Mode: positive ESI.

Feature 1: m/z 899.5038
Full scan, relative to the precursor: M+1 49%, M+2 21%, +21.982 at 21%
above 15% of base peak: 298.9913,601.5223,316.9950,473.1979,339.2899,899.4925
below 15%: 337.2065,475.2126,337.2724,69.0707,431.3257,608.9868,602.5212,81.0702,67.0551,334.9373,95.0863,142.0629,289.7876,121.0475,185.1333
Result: Tentative composition C45H81KO13P+. Another ion of the same compound would help confirm this. Retention 1873 s. Energy setting: 30.

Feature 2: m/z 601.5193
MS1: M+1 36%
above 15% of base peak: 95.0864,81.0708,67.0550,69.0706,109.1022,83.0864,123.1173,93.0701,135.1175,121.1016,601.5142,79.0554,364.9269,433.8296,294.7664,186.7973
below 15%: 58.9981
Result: C39H69O4+; most likely C39H70O5 as [M+H-H2O]+. No structure assigned. Likely class: Glycerolipids. Confidence 0.86. Retention 1874 s. Energy setting: 30.

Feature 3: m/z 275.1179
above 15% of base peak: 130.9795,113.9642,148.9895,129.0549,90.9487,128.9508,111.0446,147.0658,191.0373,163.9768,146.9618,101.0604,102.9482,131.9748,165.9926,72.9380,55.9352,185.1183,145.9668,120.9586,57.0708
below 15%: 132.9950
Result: Probably not a sample metabolite as such: iron adduct ion, FeC11H25NO3+. Confidence 0.91. Retention 1877 s. Energy setting: 30.

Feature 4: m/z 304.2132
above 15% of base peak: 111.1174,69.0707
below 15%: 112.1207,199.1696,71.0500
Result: Formula: undetermined. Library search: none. The spectrum may be mixed. Retention 1878 s. Energy setting: 30.

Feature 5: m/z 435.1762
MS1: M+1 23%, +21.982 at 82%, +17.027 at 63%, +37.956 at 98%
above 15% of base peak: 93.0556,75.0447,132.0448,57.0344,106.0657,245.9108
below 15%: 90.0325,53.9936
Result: Tentative composition C21H27N2O8+. Confidence 0.63. Retention 1885 s. Energy setting: 30.
Chance of each structure for C21H26N2O8 [M+H]+: 0.18 O=C(Nc1ccc(Cc2ccc(NC(=O)OCC(O)CO)cc2)cc1)OCC(O)CO (in silico); 0.82 other

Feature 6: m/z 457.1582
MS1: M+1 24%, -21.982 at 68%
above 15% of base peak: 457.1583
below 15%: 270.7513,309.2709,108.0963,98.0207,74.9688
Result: Ion formula C21H26N2NaO8+; adduct and structure open. Another ion of the same compound would help confirm this. Retention 1891 s. Energy setting: 30.

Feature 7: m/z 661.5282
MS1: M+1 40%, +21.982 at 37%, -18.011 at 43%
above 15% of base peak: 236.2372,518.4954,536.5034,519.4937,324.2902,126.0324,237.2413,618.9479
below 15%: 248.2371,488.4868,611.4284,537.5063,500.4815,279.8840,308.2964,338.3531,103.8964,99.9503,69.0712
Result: A weak lead: PE-Cer 34:1;O2, C36H73N2O6P, [M+H]+. Confidence 0.64. Retention 1893 s. Energy setting: 30.

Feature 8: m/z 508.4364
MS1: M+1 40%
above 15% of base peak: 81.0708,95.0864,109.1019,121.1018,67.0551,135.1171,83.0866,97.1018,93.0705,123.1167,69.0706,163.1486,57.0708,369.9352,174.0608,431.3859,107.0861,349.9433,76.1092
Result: Tentative composition C31H58NO4+. Confidence 0.53. Retention 1893 s. Energy setting: 30.

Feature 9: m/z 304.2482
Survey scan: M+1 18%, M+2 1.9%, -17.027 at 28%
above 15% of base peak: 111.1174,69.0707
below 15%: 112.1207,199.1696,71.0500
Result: [M+NH4]+ of C16H30O4, probably 2,2,4-Trimethyl-1,3-pentadienol diisobutyrate, CC(C)C(=O)OCC(C)(C)C(OC(=O)C(C)C)C(C)C. Likely class: Carboxylic acids and derivatives. Confidence 0.87. Retention 1901 s. Energy setting: 30.
Chance of each structure for C16H30O4 [M+NH4]+: 0.87 2,2,4-Trimethyl-1,3-pentadienol diisobutyrate, CC(C)C(=O)OCC(C)(C)C(OC(=O)C(C)C)C(C)C; 0.04 (3-butanoyloxy-2,2,4-trimethylpentyl) butanoate, CCCC(=O)OCC(C)(C)C(OC(=O)CCC)C(C)C; 0.09 other

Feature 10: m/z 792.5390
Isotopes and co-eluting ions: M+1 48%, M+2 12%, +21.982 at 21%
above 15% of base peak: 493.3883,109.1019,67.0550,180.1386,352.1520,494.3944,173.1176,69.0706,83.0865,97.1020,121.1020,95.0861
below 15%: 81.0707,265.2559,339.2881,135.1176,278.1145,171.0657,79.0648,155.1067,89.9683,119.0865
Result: Formula: undetermined. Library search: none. Retention 1901 s. Energy setting: 30.

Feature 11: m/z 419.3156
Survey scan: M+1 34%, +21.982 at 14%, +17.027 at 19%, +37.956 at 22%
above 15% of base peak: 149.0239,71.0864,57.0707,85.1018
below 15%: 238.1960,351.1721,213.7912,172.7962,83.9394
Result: C26H43O4+; most likely C26H42O4 as [M+H]+. No structure assigned. Likely class: Benzene and substituted derivatives. Confidence 0.97. Retention 1901 s. Energy setting: 30.
Chance of each structure for C26H42O4 [M+H]+: 0.30 Diisononyl phthalate, CC(C)CCCCCCOC(=O)c1ccccc1C(=O)OCCCCCCC(C)C; 0.05 Bis(3,5,5-trimethylhexyl) phthalate, CC(CCOC(=O)c1ccccc1C(=O)OCCC(C)CC(C)(C)C)CC(C)(C)C; 0.03 bis(2,4-dimethylheptyl) benzene-1,2-dicarboxylate, CCCC(C)CC(C)COC(=O)c1ccccc1C(=O)OCC(C)CC(C)CCC; 0.62 other

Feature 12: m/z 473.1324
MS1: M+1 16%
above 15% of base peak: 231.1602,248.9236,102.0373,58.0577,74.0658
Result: Ion formula C21H26KN2O8+; adduct and structure open. Another ion of the same compound would help confirm this. Some main peaks are unassigned, so the spectrum may be mixed. Retention 1903 s. Energy setting: 30.

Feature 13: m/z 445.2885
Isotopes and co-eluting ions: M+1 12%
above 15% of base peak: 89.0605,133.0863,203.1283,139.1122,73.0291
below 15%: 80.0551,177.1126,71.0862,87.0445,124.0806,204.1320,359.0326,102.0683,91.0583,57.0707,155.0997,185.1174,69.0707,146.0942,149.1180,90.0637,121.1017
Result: Formula: undetermined. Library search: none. Retention 1903 s. Energy setting: 30.

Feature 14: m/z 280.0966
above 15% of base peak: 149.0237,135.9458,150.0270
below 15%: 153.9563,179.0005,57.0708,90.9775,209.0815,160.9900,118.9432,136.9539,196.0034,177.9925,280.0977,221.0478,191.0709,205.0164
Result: Tentative formulas, best first: C17H14NO3+ (score 0.25, explains 36%). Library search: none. Retention 1905 s. Energy setting: 30.

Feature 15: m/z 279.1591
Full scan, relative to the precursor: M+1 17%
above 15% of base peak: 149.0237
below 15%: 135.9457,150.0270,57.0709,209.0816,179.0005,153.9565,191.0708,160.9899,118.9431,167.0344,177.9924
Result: C16H23O4+; most likely C16H22O4 as [M+H]+. No structure assigned. Likely class: Benzene and substituted derivatives. This scan alone may not settle the call. Confidence 0.93. Retention 1907 s. Energy setting: 30.
Chance of each structure for C16H22O4 [M+H]+: 0.30 Dibutyl phthalate, CCCCOC(=O)c1ccccc1C(=O)OCCCC; 0.08 Diisobutyl phthalate, CC(C)COC(=O)c1ccccc1C(=O)OCC(C)C; 0.62 other

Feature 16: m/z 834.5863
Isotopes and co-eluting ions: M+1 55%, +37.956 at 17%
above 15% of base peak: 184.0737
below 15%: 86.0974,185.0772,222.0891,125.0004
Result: A weak lead: PC 36:2;O3, C44H84NO11P, [M+H]+. Confidence 0.51. Retention 1907 s. Energy setting: 30.

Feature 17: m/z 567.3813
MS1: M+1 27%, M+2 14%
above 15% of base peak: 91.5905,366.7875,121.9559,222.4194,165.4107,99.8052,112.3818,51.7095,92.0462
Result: Tentative composition C34H56KO4+. Another ion of the same compound would help confirm this. Some main peaks are unassigned, so the spectrum may be mixed. Retention 1909 s. Energy setting: 30.

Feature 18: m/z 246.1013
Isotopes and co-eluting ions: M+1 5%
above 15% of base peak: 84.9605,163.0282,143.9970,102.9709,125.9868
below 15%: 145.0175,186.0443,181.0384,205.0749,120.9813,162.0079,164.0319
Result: Probably not a sample metabolite as such: calcium adduct ion, CaC9H20NO4+. Confidence 0.85. Retention 1911 s. Energy setting: 30.

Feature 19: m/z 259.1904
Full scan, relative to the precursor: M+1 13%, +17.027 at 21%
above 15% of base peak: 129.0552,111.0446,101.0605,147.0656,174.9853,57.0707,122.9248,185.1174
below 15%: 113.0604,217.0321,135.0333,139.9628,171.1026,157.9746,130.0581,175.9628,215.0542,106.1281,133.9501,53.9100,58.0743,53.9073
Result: Tentatively dibutyladipate, CCCCOC(=O)CCCCC(=O)OCCCC (C14H26O4, [M+H]+). Likely class: Fatty Acyls. Confidence 0.55. Retention 1911 s. Energy setting: 30.
Chance of each structure for C14H26O4 [M+H]+: 0.55 dibutyladipate, CCCCOC(=O)CCCCC(=O)OCCCC; 0.19 Diisobutyl adipate, CC(C)COC(=O)CCCCC(=O)OCC(C)C; 0.26 other

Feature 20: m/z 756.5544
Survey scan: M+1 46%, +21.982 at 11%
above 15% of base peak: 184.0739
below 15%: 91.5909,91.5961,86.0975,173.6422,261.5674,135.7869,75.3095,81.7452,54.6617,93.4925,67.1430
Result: C42H79NO8P+; most likely C42H78NO8P as [M+H]+. No structure assigned. Likely class: Glycerophospholipids. Confidence 0.95. Retention 1913 s. Energy setting: 30.

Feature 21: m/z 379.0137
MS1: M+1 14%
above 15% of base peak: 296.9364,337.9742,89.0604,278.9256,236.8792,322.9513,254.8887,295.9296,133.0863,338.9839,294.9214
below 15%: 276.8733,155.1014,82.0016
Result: Reads as inorganic or metal-containing ion. Confidence 0.80. Retention 1913 s. Energy setting: 30.

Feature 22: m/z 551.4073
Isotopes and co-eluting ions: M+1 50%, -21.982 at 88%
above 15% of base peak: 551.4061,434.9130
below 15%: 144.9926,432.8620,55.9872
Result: Ion formula C34H56NaO4+; adduct and structure open. Another ion of the same compound would help confirm this. Retention 1913 s. Energy setting: 30.

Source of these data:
Source given for the study: Reticulitermes speratus
Acquired on: Q Exactive
Sample metadata: isolate: SMC_MT552; organism: Reticulitermes speratus; tissue: Soldier midgut content
Accession: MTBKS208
